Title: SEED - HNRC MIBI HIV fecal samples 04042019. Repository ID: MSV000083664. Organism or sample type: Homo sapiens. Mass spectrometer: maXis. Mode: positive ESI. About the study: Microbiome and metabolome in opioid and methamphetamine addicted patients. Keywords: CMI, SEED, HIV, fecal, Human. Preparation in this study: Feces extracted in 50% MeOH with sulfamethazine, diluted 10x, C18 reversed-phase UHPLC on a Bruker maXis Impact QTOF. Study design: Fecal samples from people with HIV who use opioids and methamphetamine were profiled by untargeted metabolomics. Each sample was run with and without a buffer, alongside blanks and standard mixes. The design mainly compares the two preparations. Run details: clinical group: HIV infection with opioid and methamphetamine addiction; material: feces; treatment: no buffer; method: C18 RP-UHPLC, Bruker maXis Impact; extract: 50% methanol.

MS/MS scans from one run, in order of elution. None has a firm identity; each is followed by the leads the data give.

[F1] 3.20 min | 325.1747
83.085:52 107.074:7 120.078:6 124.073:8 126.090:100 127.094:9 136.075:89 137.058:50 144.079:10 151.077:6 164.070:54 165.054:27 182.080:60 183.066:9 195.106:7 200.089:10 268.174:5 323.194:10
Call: Best ion formula, uncertain: C16H25N2O5+. Confidence 0.58.
Assigned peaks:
200.089 = C9H14NO4+ (C7H11NO lost)
182.080 = C9H12NO3+ (C7H13NO2 lost)
165.054 = C9H9O3+ (C7H16N2O2 lost)
164.070 = C9H10NO2+ (C7H15NO3 lost)
144.079 = C10H10N+ (C6H15NO5 lost)
137.058 = C8H9O2+ (C8H16N2O3 lost)
136.075 = C8H10NO+ (C8H15NO4 lost)
126.090 = C7H12NO+ (C9H13NO4 lost)
83.085 = C6H11+

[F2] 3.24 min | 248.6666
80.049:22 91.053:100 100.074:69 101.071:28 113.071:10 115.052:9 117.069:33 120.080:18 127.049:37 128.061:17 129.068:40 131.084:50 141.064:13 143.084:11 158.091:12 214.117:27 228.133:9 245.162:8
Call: Unknown.

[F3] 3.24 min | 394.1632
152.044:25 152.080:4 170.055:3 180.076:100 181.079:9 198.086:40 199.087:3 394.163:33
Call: Ranked ion formulas (unconfirmed): C15H28N3O7S+ (score 0.19, explains 100%).

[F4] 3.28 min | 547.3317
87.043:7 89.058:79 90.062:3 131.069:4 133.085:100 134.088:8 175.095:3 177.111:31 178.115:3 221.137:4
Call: [M+H]+ of C24H50O13; best candidate, uncertain: dodecaethylene glycol, OCCOCCOCCOCCOCCOCCOCCOCCOCCOCCOCCOCCO. Likely class: Organooxygen compounds. Confidence 0.70.
Assigned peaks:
221.137 = C10H21O5+
177.111 = C8H17O4+
133.085 = C6H13O3+
131.069 = C6H11O3+
89.058 = C4H9O2+
87.043 = C4H7O2+
Structure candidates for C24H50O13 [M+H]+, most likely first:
dodecaethylene glycol, OCCOCCOCCOCCOCCOCCOCCOCCOCCOCCOCCOCCO: 70%
not listed: 30%

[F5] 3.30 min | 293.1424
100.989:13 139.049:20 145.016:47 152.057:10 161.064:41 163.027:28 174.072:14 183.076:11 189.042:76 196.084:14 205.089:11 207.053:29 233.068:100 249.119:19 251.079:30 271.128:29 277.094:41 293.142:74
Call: Probably not a sample metabolite as such: calcium adduct ion, CaC15H25O3+. Confidence 0.55.

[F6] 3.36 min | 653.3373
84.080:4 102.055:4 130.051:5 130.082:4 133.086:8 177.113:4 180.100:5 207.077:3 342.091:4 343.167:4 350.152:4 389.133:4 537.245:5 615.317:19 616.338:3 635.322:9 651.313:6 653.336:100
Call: Mass differences fit H2O to 635.322. Low-mass fragments fit 102.055 C4H8NO2+, 84.080 C5H10N+. Possible markers: 84.080 (lysine or pipecolate immonium).

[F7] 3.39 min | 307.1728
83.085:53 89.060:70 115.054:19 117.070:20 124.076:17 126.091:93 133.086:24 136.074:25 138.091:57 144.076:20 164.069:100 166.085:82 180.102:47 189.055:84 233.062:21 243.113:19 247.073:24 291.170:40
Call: Low-mass fragments fit 138.091 C8H12NO+, 126.091 C7H12NO+, 117.070 C9H9+, 89.060 C4H9O2+, 83.085 C6H11+. Possible markers: 89.060 (polyethylene glycol unit).

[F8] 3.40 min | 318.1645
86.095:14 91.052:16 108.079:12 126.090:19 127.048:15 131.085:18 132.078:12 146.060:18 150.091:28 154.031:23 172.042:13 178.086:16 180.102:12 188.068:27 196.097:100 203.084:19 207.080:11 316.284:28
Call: Best ion formula, uncertain: C13H24N3O6+. This spectrum alone may not be enough to confirm it.

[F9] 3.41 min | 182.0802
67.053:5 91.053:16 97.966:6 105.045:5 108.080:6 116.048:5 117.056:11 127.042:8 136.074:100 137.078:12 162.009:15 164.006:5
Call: C9H12NO3+; most likely C9H11NO3 as [M+H]+. No structure assigned. Confidence 0.87.
Assigned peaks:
136.074 = C8H10NO+ (CH2O2 lost)
116.048 = C8H6N+ (CH6O3 lost)
108.080 = C7H10N+ (C2H2O3 lost)
91.053 = C7H7+ (C2H5NO3 lost)
67.053 = C5H7+ (C4H5NO3 lost)

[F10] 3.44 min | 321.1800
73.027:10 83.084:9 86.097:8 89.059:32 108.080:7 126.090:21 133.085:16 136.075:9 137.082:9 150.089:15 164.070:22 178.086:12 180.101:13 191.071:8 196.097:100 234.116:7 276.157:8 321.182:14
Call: Best ion formula, uncertain: C17H25N2O4+. This scan alone may not settle the call. Confidence 0.76.
Assigned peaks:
276.157 = C16H22NO3+ (CH3NO lost)
180.101 = C10H14NO2+ (C7H11NO2 lost)
164.070 = C9H10NO2+ (C8H15NO2 lost)
150.089 = C9H12NO+ (C8H13NO3 lost)
136.075 = C8H10NO+ (C9H15NO3 lost)
126.090 = C7H12NO+ (C10H13NO3 lost)
108.080 = C7H10N+
83.084 = C6H11+
73.027 = C3H5O2+

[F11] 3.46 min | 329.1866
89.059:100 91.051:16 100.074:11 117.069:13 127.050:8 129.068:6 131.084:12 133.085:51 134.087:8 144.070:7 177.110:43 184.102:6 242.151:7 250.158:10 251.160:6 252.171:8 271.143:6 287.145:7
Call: Low-mass fragments fit 117.069 C9H9+, 89.059 C4H9O2+. Possible markers: 89.059 (polyethylene glycol unit).

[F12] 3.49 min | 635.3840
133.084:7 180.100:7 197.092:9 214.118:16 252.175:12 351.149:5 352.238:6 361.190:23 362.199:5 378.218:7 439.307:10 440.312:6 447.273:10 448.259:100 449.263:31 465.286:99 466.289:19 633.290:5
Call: The ion is C28H59O15+. This scan alone may not settle the call.

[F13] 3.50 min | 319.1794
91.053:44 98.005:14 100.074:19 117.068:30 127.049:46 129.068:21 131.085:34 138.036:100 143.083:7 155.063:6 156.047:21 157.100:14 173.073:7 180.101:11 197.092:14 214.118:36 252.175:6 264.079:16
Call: Ranked ion formulas (unconfirmed): C13H27N4O3S+ (score 0.08, explains 90%). Low-mass fragments fit 157.100 C12H13+, 131.085 C10H11+, 129.068 C10H9+, 117.068 C9H9+, 91.053 C7H7+. Possible markers: 91.053 (benzyl or tropylium).

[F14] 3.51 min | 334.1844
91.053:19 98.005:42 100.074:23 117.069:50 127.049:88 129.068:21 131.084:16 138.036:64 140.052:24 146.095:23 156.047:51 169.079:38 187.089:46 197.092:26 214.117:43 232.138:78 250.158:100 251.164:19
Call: Low-mass fragments fit 146.095 C10H12N+, 131.084 C10H11+, 129.068 C10H9+, 117.069 C9H9+, 91.053 C7H7+. Possible markers: 91.053 (benzyl or tropylium).

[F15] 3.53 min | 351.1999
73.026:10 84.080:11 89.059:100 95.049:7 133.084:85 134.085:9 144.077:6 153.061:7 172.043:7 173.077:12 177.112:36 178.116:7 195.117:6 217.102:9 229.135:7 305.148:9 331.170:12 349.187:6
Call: Low-mass fragments fit 89.059 C4H9O2+, 84.080 C5H10N+. Possible markers: 89.059 (polyethylene glycol unit).

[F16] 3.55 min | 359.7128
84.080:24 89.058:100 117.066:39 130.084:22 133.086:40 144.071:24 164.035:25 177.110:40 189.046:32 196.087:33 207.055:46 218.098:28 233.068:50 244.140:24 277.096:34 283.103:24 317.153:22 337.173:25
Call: Low-mass fragments fit 89.058 C4H9O2+, 84.080 C5H10N+. Possible markers: 89.058 (polyethylene glycol unit), 84.080 (lysine or pipecolate immonium).

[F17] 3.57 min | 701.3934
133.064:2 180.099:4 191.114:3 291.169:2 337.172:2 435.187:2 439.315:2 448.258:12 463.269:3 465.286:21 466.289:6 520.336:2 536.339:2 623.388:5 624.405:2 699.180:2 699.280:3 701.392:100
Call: Best ion formula, uncertain: C30H62NaO16+. Another ion of the same compound would help confirm this.

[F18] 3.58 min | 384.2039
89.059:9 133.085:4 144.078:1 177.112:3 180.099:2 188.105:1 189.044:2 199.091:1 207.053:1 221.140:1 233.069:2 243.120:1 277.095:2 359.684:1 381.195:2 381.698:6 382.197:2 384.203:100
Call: [M+Na]+ of C23H27N3O; best candidate, uncertain: Prenoxdiazine, c1ccc(C(Cc2noc(CCN3CCCCC3)n2)c2ccccc2)cc1. This scan alone may not settle the call. Confidence 0.58.
Assigned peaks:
233.069 = C15H9N2O+ (C8H18NNa lost)
207.053 = C13H7N2O+ (C10H20NNa lost)
188.105 = C12H14NO+ (C11H13N2Na lost)
144.078 = C10H10N+
Structure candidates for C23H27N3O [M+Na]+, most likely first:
Prenoxdiazine, c1ccc(C(Cc2noc(CCN3CCCCC3)n2)c2ccccc2)cc1: 58%
not listed: 42%

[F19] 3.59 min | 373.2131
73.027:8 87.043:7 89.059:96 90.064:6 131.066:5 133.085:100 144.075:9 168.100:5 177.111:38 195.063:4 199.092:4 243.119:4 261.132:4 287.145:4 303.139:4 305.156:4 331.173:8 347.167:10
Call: Probably not a sample metabolite as such: magnesium adduct ion, MgC17H35NO4S+. Confidence 0.54.

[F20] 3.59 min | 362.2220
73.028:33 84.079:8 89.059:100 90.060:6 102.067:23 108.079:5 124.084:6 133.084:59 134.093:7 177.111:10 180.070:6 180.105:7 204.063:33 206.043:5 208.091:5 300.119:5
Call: [M+H]+ of C23H27N3O; a weak lead is Prenoxdiazine, c1ccc(C(Cc2noc(CCN3CCCCC3)n2)c2ccccc2)cc1 or something close to it. Another ion of the same compound would help confirm this. Confidence 0.55.
Assigned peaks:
108.079 = C7H10N+
84.079 = C5H10N+

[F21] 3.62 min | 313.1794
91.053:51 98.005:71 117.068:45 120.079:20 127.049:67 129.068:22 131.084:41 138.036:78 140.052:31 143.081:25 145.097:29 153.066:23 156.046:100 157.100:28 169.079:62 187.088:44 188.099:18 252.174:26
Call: Low-mass fragments fit 157.100 C12H13+, 131.084 C10H11+, 120.079 C8H10N+, 117.068 C9H9+, 91.053 C7H7+. Possible markers: 120.079 (phenylalanine immonium), 91.053 (benzyl or tropylium).

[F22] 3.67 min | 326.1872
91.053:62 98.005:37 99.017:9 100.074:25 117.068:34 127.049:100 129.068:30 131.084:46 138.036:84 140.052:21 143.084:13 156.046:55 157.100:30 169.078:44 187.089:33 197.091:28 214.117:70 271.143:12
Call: Low-mass fragments fit 157.100 C12H13+, 143.084 C11H11+, 131.084 C10H11+, 129.068 C10H9+, 117.068 C9H9+, 99.017 C3H3N2O2+, 91.053 C7H7+. Possible markers: 91.053 (benzyl or tropylium).

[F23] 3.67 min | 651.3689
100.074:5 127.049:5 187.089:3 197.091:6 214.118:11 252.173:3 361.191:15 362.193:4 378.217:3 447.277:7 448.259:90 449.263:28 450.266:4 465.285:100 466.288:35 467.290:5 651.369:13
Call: [M+H]+ of C35H50N6O4S; a weak lead is CN(Cc1csc(C(C)(C)O)n1)C(=O)NC(CCN1CCOCC1)C(=O)NC(CCC(N)Cc1ccccc1)Cc1ccccc1 or something close to it. Confidence 0.52.
Assigned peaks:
651.369 = C35H51N6O4S+ precursor
361.191 = C20H29N2O2S+
197.091 = C9H13N2O3+
127.049 = C5H7N2O2+
100.074 = C5H10NO+
Structure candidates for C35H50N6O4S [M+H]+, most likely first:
CC(CO)c1nc(CN(C)C(=O)NC(CCN2CCOCC2)C(=O)NC(CCC(N)Cc2ccccc2)Cc2ccccc2)cs1: 27%
CN(Cc1csc(C(C)(C)O)n1)C(=O)NC(CCN1CCOCC1)C(=O)NC(CCC(N)Cc1ccccc1)Cc1ccccc1: 7%
not listed: 66%

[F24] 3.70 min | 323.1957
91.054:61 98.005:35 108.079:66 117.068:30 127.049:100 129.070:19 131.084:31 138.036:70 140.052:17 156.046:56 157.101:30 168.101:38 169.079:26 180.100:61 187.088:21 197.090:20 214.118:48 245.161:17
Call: Best ion formula, uncertain: C17H27N2O4+. Another ion of the same compound would help confirm this. Confidence 0.83.
Assigned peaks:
245.161 = C15H21N2O+ (C2H6O3 lost)
197.090 = C9H13N2O3+ (C8H14O lost)
180.100 = C10H14NO2+ (C7H13NO2 lost)
168.101 = C9H14NO2+ (C8H13NO2 lost)
131.084 = C10H11+ (C7H16N2O4 lost)
129.070 = C10H9+ (C7H18N2O4 lost)
127.049 = C5H7N2O2+ (C12H20O2 lost)
117.068 = C9H9+
108.079 = C7H10N+
91.054 = C7H7+

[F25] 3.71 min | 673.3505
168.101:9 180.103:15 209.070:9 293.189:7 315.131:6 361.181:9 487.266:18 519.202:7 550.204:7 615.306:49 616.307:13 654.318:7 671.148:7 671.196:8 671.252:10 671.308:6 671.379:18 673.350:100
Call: C35H50N6NaO4S+; most likely C35H50N6O4S as [M+Na]+. No structure assigned. Another ion of the same compound would help confirm this. Confidence 0.74.
Assigned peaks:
673.350 = C35H50N6NaO4S+ precursor
180.103 = C7H18NO2S+
168.101 = C9H14NO2+
